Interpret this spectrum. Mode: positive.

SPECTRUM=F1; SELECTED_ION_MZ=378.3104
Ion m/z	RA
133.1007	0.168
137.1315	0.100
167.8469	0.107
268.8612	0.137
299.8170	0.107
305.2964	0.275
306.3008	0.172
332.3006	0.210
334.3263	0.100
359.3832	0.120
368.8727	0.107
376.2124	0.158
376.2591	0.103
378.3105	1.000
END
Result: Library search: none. No formula scored well. By mass alone: 137.1315 C10H17+, 133.1007 C10H13+. RT 3.3 min.

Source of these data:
Organism or sample type: Mus musculus
Instrument: maXis
Health: autism spectrum disorder model
Study: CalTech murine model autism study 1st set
